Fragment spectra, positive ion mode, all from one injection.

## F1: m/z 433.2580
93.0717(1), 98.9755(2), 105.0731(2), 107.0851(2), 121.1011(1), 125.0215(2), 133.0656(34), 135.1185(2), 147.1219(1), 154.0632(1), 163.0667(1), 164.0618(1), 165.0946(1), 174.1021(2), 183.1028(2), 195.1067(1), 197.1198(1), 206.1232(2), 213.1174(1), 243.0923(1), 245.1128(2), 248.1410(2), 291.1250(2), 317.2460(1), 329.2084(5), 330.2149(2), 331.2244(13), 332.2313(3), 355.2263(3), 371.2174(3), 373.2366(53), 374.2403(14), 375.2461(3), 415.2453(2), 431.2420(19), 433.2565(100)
C23H38NaO6+; most likely C23H38O6 as [M+Na]+. No structure assigned. A better scan would help confirm this. Retention 6.0 min.
Peak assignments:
  433.2565: precursor
  373.2366: C21H34NaO4+ loss of C2H4O2
  355.2263: C21H32NaO3+ loss of C2H6O3
  331.2244: C19H32NaO3+ loss of C4H6O3
  133.0656: C9H9O+

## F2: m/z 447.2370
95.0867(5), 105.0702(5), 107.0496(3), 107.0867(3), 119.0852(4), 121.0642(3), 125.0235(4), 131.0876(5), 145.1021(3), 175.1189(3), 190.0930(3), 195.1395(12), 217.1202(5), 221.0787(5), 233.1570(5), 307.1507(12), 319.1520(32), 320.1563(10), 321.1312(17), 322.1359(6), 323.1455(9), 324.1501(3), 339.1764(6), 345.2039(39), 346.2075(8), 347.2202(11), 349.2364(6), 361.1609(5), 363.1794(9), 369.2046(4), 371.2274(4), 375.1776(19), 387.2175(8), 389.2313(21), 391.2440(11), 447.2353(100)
Tentative composition C23H36NaO7+. Retention 5.9 min.
Peak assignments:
  447.2353: precursor
  389.2313: C21H34NaO5+ loss of C2H2O2
  387.2175: C21H32NaO5+ loss of C2H4O2
  369.2046: C21H30NaO4+ loss of C2H6O3
  363.1794: C18H28NaO6+ loss of C5H8O
  349.2364: C19H34NaO4+ loss of C4H2O3
  347.2202: C19H32NaO4+ loss of C4H4O3
  345.2039: C19H30NaO4+ loss of C4H6O3
  321.1312: C15H22NaO6+ loss of C8H14O
  319.1520: C16H24NaO5+ loss of C7H12O2
  221.0787: C10H14NaO4+
  217.1202: C12H18NaO2+
  195.1395: C12H19O2+
  145.1021: C11H13+
  125.0235: C6H5O3+
  107.0867: C8H11+
  107.0496: C7H7O+
  105.0702: C8H9+
  95.0867: C7H11+

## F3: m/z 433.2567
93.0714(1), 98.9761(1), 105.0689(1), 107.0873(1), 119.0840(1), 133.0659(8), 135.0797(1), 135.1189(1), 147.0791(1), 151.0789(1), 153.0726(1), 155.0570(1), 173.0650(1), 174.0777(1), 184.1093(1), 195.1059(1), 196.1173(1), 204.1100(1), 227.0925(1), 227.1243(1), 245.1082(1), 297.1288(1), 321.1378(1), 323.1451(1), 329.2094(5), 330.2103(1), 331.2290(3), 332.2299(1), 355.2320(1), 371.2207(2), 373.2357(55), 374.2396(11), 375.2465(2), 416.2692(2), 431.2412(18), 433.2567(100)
C23H38NaO6+; most likely C23H38O6 as [M+Na]+. No structure assigned. A better scan would help confirm this. Retention 6.0 min.
Peak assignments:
  433.2567: precursor
  373.2357: C21H34NaO4+ loss of C2H4O2
  331.2290: C21H31O3+ loss of C2H7NaO3
  329.2094: C19H30NaO3+ loss of C4H8O3
  133.0659: C9H9O+

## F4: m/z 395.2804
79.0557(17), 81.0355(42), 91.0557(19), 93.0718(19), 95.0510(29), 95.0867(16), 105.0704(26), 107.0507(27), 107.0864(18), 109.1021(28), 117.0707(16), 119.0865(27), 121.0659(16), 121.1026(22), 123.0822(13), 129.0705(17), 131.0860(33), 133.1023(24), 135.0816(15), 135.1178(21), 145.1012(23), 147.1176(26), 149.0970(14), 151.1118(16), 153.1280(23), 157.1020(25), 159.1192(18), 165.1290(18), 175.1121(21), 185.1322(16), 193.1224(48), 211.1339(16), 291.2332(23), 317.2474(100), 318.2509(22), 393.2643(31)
C23H39O5+; most likely C23H38O5 as [M+H]+. No structure assigned. Retention 6.3 min.
Peak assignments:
  291.2332: C19H31O2+ loss of C4H8O3
  211.1339: C12H19O3+ loss of C11H20O2
  193.1224: C12H17O2+
  175.1121: C12H15O+
  165.1290: C11H17O+
  157.1020: C12H13+
  153.1280: C10H17O+
  151.1118: C10H15O+
  149.0970: C10H13O+
  147.1176: C11H15+
  145.1012: C11H13+
  135.1178: C10H15+
  135.0816: C9H11O+
  133.1023: C10H13+
  131.0860: C10H11+
  129.0705: C10H9+
  121.1026: C9H13+
  121.0659: C8H9O+
  119.0865: C9H11+
  117.0707: C9H9+
  109.1021: C8H13+
  107.0864: C8H11+
  107.0507: C7H7O+
  105.0704: C8H9+
  95.0867: C7H11+
  91.0557: C7H7+

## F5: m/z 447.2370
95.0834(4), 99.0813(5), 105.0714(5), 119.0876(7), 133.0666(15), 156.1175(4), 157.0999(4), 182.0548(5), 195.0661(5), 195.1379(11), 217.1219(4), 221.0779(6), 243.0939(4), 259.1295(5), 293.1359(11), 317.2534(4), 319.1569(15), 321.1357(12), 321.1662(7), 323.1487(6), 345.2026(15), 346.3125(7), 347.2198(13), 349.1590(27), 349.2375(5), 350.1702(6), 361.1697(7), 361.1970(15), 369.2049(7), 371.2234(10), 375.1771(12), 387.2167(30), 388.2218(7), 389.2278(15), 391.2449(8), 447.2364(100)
Tentative composition C23H36NaO7+. A better scan would help confirm this. Retention 5.8 min.

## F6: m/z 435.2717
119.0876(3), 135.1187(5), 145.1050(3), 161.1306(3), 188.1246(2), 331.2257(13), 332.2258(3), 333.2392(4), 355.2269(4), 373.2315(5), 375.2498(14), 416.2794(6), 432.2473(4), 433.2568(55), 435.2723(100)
Tentative composition C23H40NaO6+. A better scan would help confirm this. Retention 6.0 min.

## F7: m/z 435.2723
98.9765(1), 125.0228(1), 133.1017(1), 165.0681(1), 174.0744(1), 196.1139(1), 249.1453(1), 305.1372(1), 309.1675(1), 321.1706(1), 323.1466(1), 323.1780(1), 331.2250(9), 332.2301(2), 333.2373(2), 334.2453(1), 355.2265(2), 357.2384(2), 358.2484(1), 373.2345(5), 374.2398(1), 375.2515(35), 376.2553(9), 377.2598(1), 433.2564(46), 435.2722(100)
C23H40NaO6+; most likely C23H40O6 as [M+Na]+. No structure assigned. Retention 6.2 min.

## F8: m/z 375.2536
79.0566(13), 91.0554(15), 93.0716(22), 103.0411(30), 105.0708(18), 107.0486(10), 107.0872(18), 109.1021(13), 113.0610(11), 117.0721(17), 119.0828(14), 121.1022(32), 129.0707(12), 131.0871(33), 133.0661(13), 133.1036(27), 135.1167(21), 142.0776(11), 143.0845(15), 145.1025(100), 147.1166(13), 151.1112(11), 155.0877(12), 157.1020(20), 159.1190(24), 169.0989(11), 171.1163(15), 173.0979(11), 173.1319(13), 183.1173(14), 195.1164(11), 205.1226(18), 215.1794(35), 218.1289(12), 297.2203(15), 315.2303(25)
Composition C23H35O4+; not identified further. Retention 6.1 min.

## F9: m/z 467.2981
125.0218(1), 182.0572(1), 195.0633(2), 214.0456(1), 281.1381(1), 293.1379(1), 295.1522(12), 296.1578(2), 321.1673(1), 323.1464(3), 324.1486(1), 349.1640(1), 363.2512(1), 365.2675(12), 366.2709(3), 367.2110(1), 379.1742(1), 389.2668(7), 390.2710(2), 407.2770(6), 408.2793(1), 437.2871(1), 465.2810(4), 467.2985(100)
C24H44NaO7+; most likely C24H44O7 as [M+Na]+. No structure assigned. Retention 5.9 min.
Peak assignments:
  467.2985: precursor
  407.2770: C22H40NaO5+ loss of C2H4O2
  389.2668: C22H38NaO4+ loss of C2H6O3
  367.2110: C18H32NaO6+ loss of C6H12O
  365.2675: C20H38NaO4+ loss of C4H6O3
  363.2512: C20H36NaO4+ loss of C4H8O3
  321.1673: C16H26NaO5+ loss of C8H18O2
  295.1522: C14H24NaO5+ loss of C10H20O2
  293.1379: C14H22NaO5+ loss of C10H22O2
  281.1381: C13H22NaO5+ loss of C11H22O2
  195.0633: C8H12NaO4+
  125.0218: C4H6NaO3+

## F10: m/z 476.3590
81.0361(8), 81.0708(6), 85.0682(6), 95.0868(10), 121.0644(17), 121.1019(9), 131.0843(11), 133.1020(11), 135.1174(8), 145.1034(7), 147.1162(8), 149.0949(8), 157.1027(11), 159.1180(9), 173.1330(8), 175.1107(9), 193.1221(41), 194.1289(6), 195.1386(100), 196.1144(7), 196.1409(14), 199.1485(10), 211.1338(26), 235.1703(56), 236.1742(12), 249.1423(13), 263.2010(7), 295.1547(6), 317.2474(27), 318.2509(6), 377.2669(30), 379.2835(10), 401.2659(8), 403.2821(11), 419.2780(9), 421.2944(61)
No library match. No confident formula. Fragments with one fitting formula: 173.1330 C13H17+, 159.1180 C12H15+, 157.1027 C12H13+, 135.1174 C10H15+, 133.1020 C10H13+, 121.1019 C9H13+, 95.0868 C7H11+, 81.0708 C6H9+. Retention 6.2 min.

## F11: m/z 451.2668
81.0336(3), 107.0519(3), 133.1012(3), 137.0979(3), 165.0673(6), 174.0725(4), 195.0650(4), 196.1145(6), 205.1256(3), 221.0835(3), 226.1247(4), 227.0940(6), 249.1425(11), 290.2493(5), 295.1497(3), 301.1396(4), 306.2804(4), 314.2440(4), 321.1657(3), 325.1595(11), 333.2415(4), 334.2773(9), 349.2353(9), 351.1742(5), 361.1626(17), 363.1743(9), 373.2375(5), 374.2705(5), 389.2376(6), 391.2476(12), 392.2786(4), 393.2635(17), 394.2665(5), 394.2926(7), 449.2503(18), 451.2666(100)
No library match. No confident formula. Mass differences fit C2H4O2 to 391.2476. Fragments with one fitting formula: 133.1012 C10H13+. Retention 6.2 min.

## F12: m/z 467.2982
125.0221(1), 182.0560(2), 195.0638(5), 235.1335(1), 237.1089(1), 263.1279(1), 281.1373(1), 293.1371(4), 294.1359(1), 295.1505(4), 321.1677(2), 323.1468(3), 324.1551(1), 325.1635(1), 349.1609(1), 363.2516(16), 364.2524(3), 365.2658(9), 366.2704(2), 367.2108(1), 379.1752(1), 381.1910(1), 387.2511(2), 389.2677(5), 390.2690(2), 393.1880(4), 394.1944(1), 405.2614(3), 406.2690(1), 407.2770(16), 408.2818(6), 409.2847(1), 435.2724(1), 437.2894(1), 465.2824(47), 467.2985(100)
Tentative composition C24H44NaO7+. Retention 5.8 min.

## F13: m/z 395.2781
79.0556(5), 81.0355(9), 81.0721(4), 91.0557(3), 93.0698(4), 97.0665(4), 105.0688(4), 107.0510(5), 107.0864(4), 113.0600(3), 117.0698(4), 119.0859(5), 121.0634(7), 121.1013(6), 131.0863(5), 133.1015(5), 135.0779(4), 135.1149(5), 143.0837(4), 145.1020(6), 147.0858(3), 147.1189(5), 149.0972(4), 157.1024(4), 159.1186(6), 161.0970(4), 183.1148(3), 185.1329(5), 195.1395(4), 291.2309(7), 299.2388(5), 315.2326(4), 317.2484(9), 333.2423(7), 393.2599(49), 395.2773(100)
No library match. No confident formula. Fragments with one fitting formula: 159.1186 C12H15+, 157.1024 C12H13+, 149.0972 C10H13O+, 145.1020 C11H13+, 133.1015 C10H13+, 131.0863 C10H11+, 121.1013 C9H13+, 119.0859 C9H11+, 117.0698 C9H9+, 107.0864 C8H11+, 93.0698 C7H9+. Retention 5.9 min.

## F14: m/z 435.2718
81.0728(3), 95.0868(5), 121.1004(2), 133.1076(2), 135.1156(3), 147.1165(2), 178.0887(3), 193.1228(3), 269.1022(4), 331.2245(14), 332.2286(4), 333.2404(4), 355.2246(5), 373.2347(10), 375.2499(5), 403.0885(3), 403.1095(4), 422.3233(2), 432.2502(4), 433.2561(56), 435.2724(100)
Tentative composition C23H40NaO6+. Retention 5.9 min.

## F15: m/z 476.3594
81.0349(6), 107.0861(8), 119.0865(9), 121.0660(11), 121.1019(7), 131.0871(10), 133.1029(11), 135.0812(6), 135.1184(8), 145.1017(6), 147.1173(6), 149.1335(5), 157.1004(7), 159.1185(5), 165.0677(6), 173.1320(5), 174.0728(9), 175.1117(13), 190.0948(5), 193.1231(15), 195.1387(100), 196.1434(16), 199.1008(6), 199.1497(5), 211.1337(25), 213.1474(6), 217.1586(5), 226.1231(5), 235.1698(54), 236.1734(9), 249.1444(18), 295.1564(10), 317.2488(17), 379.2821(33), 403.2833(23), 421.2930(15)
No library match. No confident formula. Fragments with one fitting formula: 159.1185 C12H15+, 147.1173 C11H15+, 145.1017 C11H13+, 135.1184 C10H15+, 131.0871 C10H11+, 121.1019 C9H13+, 121.0660 C8H9O+, 119.0865 C9H11+, 107.0861 C8H11+. Retention 6.2 min.

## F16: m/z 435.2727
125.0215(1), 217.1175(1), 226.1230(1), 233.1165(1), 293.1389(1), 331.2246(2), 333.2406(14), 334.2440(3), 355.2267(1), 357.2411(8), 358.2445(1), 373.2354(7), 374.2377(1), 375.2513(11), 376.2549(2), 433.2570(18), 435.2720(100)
Tentative composition C23H40NaO6+. Retention 6.3 min.
Peak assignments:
  435.2720: precursor
  375.2513: C21H36NaO4+ loss of C2H4O2
  373.2354: C21H34NaO4+ loss of C2H6O2
  357.2411: C21H34NaO3+ loss of C2H6O3
  333.2406: C19H34NaO3+ loss of C4H6O3
  331.2246: C19H32NaO3+ loss of C4H8O3

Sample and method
Source given for the study: food metagenome
MS platform: maXis
Study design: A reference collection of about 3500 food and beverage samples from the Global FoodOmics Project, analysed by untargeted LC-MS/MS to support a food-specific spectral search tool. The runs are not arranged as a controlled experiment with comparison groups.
Run details: material: food and beverage; extract: ethanol; method: C18 RP-UHPLC, Bruker maXis Impact Q-TOF, positive mode LC-MS/MS
Title: Global Foodomics dataset 3500
